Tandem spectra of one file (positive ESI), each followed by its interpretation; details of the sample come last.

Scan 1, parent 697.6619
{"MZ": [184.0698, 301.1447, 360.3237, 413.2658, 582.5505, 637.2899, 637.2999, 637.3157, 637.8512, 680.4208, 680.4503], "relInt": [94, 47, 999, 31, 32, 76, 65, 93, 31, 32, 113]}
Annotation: Best ion formula, uncertain: C44H86N2NaO2+. A better scan would help confirm this. Confidence 0.88. Observed at 274 s.

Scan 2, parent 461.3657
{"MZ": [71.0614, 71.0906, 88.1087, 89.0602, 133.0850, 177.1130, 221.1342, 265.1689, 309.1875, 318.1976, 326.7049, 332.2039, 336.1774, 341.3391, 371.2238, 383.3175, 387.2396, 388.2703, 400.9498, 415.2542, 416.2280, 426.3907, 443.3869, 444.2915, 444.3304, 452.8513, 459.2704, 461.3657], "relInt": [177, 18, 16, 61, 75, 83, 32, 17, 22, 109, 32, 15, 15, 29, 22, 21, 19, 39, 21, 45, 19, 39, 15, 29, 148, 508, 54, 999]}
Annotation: By mass alone: 89.0602 C4H9O2+, 71.0614 C3H7N2+. No formula scored well. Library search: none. Observed at 232 s.

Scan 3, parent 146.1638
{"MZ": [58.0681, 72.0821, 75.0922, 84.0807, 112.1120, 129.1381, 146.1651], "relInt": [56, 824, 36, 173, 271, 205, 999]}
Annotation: Precursor loses NH3 to 129.1381. By mass alone: 129.1381 C7H17N2+. No formula scored well. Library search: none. Observed at 264 s.

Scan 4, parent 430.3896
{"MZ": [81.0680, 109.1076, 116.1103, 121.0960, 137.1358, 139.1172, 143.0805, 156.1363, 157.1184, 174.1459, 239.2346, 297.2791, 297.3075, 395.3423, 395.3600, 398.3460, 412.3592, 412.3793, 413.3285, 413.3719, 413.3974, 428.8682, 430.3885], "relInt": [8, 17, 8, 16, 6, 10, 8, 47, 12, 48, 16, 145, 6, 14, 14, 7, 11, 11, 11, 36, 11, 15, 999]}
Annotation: Best ion formula, uncertain: C25H52NO4+. Observed at 242 s.

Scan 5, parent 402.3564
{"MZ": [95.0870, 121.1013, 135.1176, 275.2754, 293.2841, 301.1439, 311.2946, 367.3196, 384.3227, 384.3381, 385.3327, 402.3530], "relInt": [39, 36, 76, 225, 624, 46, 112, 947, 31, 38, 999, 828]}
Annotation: Precursor loses H2O + NH3 to 367.3196. Formula candidates: C23H48NO4+ (score 0.77, explains 70%). If right, neutral C23H44O4, [M+NH4]+. Under C23H48NO4+: main product ions: 385.3327 C23H45O4+, 367.3196 C23H43O3+, 311.2946 C20H39O2+, 293.2841 C20H37O+, 135.1176 C10H15+. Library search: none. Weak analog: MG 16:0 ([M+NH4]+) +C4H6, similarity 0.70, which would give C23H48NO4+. Observed at 232 s.

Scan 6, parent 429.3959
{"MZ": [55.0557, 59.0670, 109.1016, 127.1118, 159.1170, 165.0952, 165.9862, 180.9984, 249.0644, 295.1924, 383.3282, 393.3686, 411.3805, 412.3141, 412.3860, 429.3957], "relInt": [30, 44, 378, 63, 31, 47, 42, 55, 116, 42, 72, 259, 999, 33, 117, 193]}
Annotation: Formula candidates: C26H53O4+ (score 0.55, explains 39%). If right, neutral C26H52O4, [M+H]+. Under C26H53O4+: fragment formulas: 411.3805 C26H51O3+, 127.1118 C8H15O+, 109.1016 C8H13+. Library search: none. Observed at 277 s.

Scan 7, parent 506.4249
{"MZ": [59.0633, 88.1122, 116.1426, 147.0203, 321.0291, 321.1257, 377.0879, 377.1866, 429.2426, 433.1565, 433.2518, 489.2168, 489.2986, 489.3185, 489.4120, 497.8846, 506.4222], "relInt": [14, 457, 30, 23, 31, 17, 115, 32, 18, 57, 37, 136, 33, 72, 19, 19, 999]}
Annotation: By mass alone: 116.1426 C7H18N+, 88.1122 C5H14N+. No formula scored well. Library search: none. Observed at 275 s.

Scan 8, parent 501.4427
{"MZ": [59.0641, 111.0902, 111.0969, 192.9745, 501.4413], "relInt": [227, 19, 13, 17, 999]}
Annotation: Best ion formula, uncertain: C32H57N2O2+. Another ion of the same compound would help confirm this. Observed at 280 s.

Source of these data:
Organism: Homo sapiens
Treatment: oleic acid 200 uM
Genotype: empty vector control
Material: cultured hepatoma cells
Strain: HuH-7 Lok
Medium: delipidated serum DMEM
Method: positive mode QTOF lipidomics
Time: 24 h
Title: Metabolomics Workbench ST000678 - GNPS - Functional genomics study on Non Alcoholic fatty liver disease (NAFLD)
